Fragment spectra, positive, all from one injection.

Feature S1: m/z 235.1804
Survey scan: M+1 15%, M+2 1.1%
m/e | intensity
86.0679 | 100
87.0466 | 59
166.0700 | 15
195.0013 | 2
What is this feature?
Tentative composition C14H23N2O+. Much of the strong signal is not assigned to this ion. RT = 263 s CE 35.

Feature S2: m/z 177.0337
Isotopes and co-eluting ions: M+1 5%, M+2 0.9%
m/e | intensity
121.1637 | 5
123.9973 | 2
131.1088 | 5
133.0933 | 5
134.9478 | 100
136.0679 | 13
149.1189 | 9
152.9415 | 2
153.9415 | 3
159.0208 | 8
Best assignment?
Likely inorganic or metal-containing ion. This scan alone may not settle the call. RT = 265 s CE 35.

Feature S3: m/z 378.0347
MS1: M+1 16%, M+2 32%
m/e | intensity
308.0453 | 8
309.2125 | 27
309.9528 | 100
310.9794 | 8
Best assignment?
Likely inorganic or metal-containing ion. RT = 266 s CE 35.

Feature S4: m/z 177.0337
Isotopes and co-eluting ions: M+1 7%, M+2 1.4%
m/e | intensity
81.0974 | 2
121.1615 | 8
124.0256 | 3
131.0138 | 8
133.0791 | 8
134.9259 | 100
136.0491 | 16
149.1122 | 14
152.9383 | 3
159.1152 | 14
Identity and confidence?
Likely inorganic or metal-containing ion. This scan alone may not settle the call. RT = 267 s CE 35.

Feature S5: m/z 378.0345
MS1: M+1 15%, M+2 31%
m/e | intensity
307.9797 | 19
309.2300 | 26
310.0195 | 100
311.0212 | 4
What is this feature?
Likely inorganic or metal-containing ion. This scan alone may not settle the call. RT = 268 s CE 35.

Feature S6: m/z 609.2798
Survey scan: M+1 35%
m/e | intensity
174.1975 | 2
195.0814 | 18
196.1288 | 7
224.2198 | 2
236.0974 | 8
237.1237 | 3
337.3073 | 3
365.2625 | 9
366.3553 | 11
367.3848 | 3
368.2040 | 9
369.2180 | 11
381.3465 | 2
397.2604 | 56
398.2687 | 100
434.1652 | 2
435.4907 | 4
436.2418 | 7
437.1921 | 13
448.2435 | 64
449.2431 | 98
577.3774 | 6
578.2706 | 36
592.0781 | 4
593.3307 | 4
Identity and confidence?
Tentatively Reserpine, COC(=O)C1C2CC3c4[nH]c5cc(OC)ccc5c4CCN3CC2CC(OC(=O)c2cc(OC)c(OC)c(OC)c2)C1OC (C33H40N2O9, [M+H]+). This scan alone may not settle the call. RT = 269 s CE 35.
Possible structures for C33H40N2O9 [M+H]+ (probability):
  Reserpine, COC(=O)C1C2CC3c4[nH]c5cc(OC)ccc5c4CCN3CC2CC(OC(=O)c2cc(OC)c(OC)c(OC)c2)C1OC: 58%
  Methoserpidine, COC(=O)C1C2CC3c4[nH]c5ccc(OC)cc5c4CCN3CC2CC(OC(=O)c2cc(OC)c(OC)c(OC)c2)C1OC: 8%
  something else: 34%
Annotated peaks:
  398.2687: C25H36NO3+
  195.0814: C14H11O+

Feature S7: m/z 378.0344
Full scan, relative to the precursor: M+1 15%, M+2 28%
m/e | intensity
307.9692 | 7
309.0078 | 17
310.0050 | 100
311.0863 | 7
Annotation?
Likely inorganic or metal-containing ion. This scan alone may not settle the call. RT = 270 s CE 35.

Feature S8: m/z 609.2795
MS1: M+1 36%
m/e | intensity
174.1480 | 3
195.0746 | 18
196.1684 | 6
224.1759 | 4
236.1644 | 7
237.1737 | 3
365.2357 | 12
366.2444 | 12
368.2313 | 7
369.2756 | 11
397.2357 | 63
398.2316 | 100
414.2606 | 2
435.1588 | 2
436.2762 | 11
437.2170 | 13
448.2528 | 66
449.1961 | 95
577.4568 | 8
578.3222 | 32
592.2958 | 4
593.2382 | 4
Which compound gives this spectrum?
Tentatively Reserpine, COC(=O)C1C2CC3c4[nH]c5cc(OC)ccc5c4CCN3CC2CC(OC(=O)c2cc(OC)c(OC)c(OC)c2)C1OC (C33H40N2O9, [M+H]+). This scan alone may not settle the call. RT = 271 s CE 35.
Possible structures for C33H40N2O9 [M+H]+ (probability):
  Reserpine, COC(=O)C1C2CC3c4[nH]c5cc(OC)ccc5c4CCN3CC2CC(OC(=O)c2cc(OC)c(OC)c(OC)c2)C1OC: 52%
  Methoserpidine, COC(=O)C1C2CC3c4[nH]c5ccc(OC)cc5c4CCN3CC2CC(OC(=O)c2cc(OC)c(OC)c(OC)c2)C1OC: 7%
  something else: 41%
Annotated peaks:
  437.2170: C23H33O8+
  398.2316: C24H32NO4+
  366.2444: C24H32NO2+
  236.1644: C14H22NO2+
  196.1684: C12H22NO+
  195.0746: C9H11N2O3+

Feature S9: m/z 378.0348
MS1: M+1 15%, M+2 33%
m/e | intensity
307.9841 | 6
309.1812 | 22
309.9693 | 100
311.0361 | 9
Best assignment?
Likely inorganic or metal-containing ion. This scan alone may not settle the call. RT = 272 s CE 35.

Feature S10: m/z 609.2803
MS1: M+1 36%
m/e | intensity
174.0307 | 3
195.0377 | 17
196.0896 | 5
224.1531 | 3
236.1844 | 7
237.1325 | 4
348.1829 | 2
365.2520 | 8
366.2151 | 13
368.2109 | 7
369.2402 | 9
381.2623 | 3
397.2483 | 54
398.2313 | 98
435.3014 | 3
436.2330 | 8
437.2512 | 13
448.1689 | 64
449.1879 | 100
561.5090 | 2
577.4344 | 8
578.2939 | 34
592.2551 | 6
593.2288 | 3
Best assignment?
Tentatively Reserpine, COC(=O)C1C2CC3c4[nH]c5cc(OC)ccc5c4CCN3CC2CC(OC(=O)c2cc(OC)c(OC)c(OC)c2)C1OC (C33H40N2O9, [M+H]+). This scan alone may not settle the call. RT = 272 s CE 35.
Possible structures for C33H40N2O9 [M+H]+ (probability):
  Reserpine, COC(=O)C1C2CC3c4[nH]c5cc(OC)ccc5c4CCN3CC2CC(OC(=O)c2cc(OC)c(OC)c(OC)c2)C1OC: 58%
  Methoserpidine, COC(=O)C1C2CC3c4[nH]c5ccc(OC)cc5c4CCN3CC2CC(OC(=O)c2cc(OC)c(OC)c(OC)c2)C1OC: 8%
  something else: 34%
Annotated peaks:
  592.2551: C33H38NO9+ loss of NH3
  449.1879: C22H29N2O8+
  436.2330: C23H34NO7+
  398.2313: C24H32NO4+
  397.2483: C24H33N2O3+
  236.1844: C11H26NO4+

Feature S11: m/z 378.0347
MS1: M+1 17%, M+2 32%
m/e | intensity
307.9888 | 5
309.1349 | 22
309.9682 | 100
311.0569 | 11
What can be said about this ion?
Likely inorganic or metal-containing ion. This scan alone may not settle the call. RT = 273 s CE 35.

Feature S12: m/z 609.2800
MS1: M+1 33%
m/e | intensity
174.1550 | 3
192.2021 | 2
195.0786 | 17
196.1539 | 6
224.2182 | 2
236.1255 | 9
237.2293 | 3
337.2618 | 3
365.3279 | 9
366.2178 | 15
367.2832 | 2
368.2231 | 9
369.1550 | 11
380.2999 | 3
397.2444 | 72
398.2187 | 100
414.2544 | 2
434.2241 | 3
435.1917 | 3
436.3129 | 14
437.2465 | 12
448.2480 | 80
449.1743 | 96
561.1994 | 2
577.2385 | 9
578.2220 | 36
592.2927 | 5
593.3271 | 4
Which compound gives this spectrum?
Tentatively Reserpine, COC(=O)C1C2CC3c4[nH]c5cc(OC)ccc5c4CCN3CC2CC(OC(=O)c2cc(OC)c(OC)c(OC)c2)C1OC (C33H40N2O9, [M+H]+). This scan alone may not settle the call. RT = 274 s CE 35.
Possible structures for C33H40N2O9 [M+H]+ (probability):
  Reserpine, COC(=O)C1C2CC3c4[nH]c5cc(OC)ccc5c4CCN3CC2CC(OC(=O)c2cc(OC)c(OC)c(OC)c2)C1OC: 52%
  Methoserpidine, COC(=O)C1C2CC3c4[nH]c5ccc(OC)cc5c4CCN3CC2CC(OC(=O)c2cc(OC)c(OC)c(OC)c2)C1OC: 7%
  something else: 41%
Annotated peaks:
  448.2480: C28H34NO4+
  398.2187: C20H32NO7+
  369.1550: C18H25O8+
  368.2231: C23H30NO3+
  195.0786: C14H11O+

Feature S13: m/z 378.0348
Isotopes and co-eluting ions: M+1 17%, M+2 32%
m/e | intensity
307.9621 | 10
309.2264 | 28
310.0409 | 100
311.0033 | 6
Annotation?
Likely inorganic or metal-containing ion. This scan alone may not settle the call. RT = 275 s CE 35.

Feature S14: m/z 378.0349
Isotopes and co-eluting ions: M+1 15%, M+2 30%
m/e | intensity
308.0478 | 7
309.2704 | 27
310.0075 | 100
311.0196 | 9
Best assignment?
Likely inorganic or metal-containing ion. This scan alone may not settle the call. RT = 277 s CE 35.

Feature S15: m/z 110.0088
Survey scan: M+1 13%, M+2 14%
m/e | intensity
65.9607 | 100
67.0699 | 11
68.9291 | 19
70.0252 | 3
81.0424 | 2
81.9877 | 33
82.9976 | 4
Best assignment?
Likely inorganic or metal-containing ion. RT = 279 s CE 35.

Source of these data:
Listed for the study as a whole: Jatropha curcas, blank sample
Acquired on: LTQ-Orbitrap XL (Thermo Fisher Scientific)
Sample metadata: organism: Jatropha curcas; isolate: KDRI2022_SE15_JC0003; tissue: fruit
Dataset: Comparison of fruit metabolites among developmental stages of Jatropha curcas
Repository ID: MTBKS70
